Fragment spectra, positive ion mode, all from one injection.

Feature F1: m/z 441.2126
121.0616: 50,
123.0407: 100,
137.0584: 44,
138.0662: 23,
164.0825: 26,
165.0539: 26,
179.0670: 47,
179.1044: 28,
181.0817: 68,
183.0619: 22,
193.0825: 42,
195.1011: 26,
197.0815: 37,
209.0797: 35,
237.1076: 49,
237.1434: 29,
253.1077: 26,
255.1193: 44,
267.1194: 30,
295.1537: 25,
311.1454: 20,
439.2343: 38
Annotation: Losses from the precursor: C6H10O4 to 295.1537. It comes off at 8.9 min.

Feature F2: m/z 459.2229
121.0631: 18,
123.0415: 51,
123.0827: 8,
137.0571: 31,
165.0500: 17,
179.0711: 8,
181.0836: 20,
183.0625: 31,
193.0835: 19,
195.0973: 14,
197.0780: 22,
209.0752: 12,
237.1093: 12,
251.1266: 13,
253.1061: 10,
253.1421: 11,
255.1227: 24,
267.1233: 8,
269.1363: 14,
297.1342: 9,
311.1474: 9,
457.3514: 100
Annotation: Likely magnesium adduct ion: MgC16H38N3O8Cl+. (p = 0.85). It comes off at 9.0 min.

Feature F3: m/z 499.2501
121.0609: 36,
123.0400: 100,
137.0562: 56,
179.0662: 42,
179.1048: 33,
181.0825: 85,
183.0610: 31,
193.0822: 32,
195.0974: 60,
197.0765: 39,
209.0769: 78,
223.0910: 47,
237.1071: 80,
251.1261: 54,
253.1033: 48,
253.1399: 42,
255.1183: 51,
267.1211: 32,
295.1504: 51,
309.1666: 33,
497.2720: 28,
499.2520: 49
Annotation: Best ion formula, uncertain: C23H40NaO10+. This scan alone may not settle the call. (p = 0.65). It comes off at 9.0 min.
Assigned peaks: 121.0609: C6H10NaO+; 137.0562: C6H10NaO2+; 179.0662: C8H12NaO3+; 179.1048: C11H15O2+; 181.0825: C8H14NaO3+; 183.0610: C7H12NaO4+; 193.0822: C9H14NaO3+; 195.0974: C9H16NaO3+; 197.0765: C8H14NaO4+; 209.0769: C9H14NaO4+; 223.0910: C10H16NaO4+; 237.1071: C11H18NaO4+; 251.1261: C14H19O4+; 255.1183: C11H20NaO5+; 267.1211: C14H19O5+; 309.1666: C17H25O5+; 499.2520: C23H40NaO10+ precursor

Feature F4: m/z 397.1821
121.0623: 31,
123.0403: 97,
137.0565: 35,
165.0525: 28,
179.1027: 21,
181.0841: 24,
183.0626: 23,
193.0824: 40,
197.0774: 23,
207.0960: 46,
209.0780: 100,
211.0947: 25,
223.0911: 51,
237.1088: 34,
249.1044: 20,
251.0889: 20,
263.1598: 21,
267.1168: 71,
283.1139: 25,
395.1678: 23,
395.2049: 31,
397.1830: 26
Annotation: Ion C18H30NaO8+, likely [M+Na]+ of C18H30O8; structure open. This scan alone may not settle the call. (p = 0.76). It comes off at 9.1 min.
Assigned peaks: 137.0565: C6H10NaO2+; 165.0525: C9H9O3+; 179.1027: C9H16NaO2+; 181.0841: C10H13O3+; 183.0626: C9H11O4+; 193.0824: C9H14NaO3+; 197.0774: C8H14NaO4+; 207.0960: C10H16NaO3+; 209.0780: C11H13O4+; 211.0947: C11H15O4+; 223.0911: C10H16NaO4+; 263.1598: C14H24NaO3+; 267.1168: C12H20NaO5+; 397.1830: C18H30NaO8+ precursor

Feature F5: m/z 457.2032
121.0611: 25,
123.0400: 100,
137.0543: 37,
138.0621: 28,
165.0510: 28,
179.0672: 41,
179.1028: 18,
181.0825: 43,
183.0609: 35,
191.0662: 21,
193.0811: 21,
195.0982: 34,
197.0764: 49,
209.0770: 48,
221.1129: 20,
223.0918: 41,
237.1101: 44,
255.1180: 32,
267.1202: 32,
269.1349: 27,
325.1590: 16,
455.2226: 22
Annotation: Ion C20H34NaO10+, likely [M+Na]+ of C20H34O10; structure open. This scan alone may not settle the call. (p = 0.79). It comes off at 9.1 min.
Assigned peaks: 121.0611: C6H10NaO+; 165.0510: C7H10NaO3+; 179.0672: C8H12NaO3+; 179.1028: C9H16NaO2+; 181.0825: C8H14NaO3+; 183.0609: C7H12NaO4+; 191.0662: C9H12NaO3+; 193.0811: C9H14NaO3+; 195.0982: C9H16NaO3+; 197.0764: C8H14NaO4+; 209.0770: C9H14NaO4+; 221.1129: C11H18NaO3+; 223.0918: C10H16NaO4+; 237.1101: C13H17O4+; 255.1180: C11H20NaO5+; 267.1202: C14H19O5+; 325.1590: C15H26NaO6+

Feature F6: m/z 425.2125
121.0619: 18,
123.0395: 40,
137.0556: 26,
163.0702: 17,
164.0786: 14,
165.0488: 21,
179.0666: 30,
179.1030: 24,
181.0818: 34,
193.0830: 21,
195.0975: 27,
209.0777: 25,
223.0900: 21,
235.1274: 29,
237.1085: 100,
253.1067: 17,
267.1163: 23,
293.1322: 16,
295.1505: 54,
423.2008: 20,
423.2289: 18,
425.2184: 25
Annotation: Ion C20H34NaO8+, likely [M+Na]+ of C20H34O8; structure open. (p = 0.89). It comes off at 9.1 min.
Assigned peaks: 121.0619: C6H10NaO+; 137.0556: C6H10NaO2+; 179.0666: C8H12NaO3+; 179.1030: C9H16NaO2+; 181.0818: C8H14NaO3+; 193.0830: C11H13O3+; 195.0975: C9H16NaO3+; 235.1274: C12H20NaO3+; 267.1163: C12H20NaO5+; 293.1322: C14H22NaO5+

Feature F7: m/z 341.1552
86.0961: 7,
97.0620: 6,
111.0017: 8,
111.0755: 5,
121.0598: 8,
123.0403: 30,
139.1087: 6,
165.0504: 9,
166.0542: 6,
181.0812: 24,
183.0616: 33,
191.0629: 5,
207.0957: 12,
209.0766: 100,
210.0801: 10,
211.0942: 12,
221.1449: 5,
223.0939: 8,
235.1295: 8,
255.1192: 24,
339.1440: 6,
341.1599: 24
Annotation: Best ion formula, uncertain: C15H26NaO7+. This spectrum alone may not be enough to confirm it. (p = 0.58). It comes off at 9.1 min.
Assigned peaks: 97.0620: C4H10NaO+; 139.1087: C7H16NaO+; 165.0504: C7H10NaO3+; 181.0812: C8H14NaO3+; 183.0616: C7H12NaO4+; 209.0766: C9H14NaO4+; 211.0942: C11H15O4+; 223.0939: C12H15O4+

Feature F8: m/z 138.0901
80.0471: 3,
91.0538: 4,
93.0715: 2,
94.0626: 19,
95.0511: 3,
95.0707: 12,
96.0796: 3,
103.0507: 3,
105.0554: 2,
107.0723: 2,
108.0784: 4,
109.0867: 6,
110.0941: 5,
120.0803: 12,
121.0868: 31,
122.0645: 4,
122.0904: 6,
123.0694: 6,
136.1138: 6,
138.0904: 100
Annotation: Losses from the precursor: CO to 110.0941, CH2O to 108.0784. By mass alone: 120.0803 C8H10N+, 96.0796 C6H10N+, 91.0538 C7H7+. Commonly read as 120.0803 (phenylalanine immonium), though other structures fit. It comes off at 9.2 min.

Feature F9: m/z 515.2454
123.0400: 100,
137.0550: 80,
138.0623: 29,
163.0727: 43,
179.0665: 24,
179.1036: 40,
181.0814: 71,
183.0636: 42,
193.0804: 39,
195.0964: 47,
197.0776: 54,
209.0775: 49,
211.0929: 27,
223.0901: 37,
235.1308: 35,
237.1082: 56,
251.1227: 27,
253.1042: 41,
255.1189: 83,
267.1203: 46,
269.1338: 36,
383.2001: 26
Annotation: Best ion formula, uncertain: C21H35N6O9+. This spectrum alone may not be enough to confirm it. (p = 0.72). It comes off at 9.2 min.
Assigned peaks: 163.0727: C8H9N3O+•; 179.0665: C6H7N6O+; 179.1036: C9H13N3O+•; 181.0814: C6H9N6O+; 183.0636: C9H11O4+; 197.0776: C8H11N3O3+•; 209.0775: C9H11N3O3+•; 223.0901: C7H15N2O6+; 235.1308: C14H19O3+; 253.1042: C13H17O5+; 269.1338: C10H17N6O3+; 383.2001: C16H27N6O5+

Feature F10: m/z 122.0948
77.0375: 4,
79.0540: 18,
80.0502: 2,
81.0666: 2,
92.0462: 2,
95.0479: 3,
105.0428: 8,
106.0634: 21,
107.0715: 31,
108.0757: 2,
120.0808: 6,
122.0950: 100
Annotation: Ion C8H12N+, likely [M+H]+ of C8H11N; structure open. (p = 0.89). It comes off at 9.2 min.
Structure candidates for C8H11N [M+H]+, most likely first: 2,4,6-Trimethylpyridine, Cc1cc(C)nc(C)c1 21%; 3,5-Xylidine, Cc1cc(C)cc(N)c1 4%; 2,3-Xylidine, Cc1cccc(N)c1C 3%; 2,4-Dimethylaniline, Cc1ccc(N)c(C)c1 3%; something else 69%
Assigned peaks: 77.0375: C6H5+; 79.0540: C6H7+; 106.0634: C7H8N+; 107.0715: C7H9N+•; 122.0950: C8H12N+ precursor

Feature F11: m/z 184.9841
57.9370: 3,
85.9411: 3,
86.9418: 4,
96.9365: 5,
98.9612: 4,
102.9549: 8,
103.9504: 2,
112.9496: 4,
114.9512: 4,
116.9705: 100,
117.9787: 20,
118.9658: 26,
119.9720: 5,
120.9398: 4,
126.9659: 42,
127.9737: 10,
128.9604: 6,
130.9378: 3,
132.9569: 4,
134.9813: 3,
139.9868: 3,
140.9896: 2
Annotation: Likely inorganic or metal-containing ion. (p = 0.80). It comes off at 9.4 min.

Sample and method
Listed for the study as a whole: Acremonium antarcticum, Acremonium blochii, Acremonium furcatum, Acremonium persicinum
Mass spectrometer: impact HD
Preparation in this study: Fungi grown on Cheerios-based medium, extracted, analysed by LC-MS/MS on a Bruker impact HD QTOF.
Method: LC-MS/MS, Bruker impact HD
Medium: Cheerios-based medium
Project: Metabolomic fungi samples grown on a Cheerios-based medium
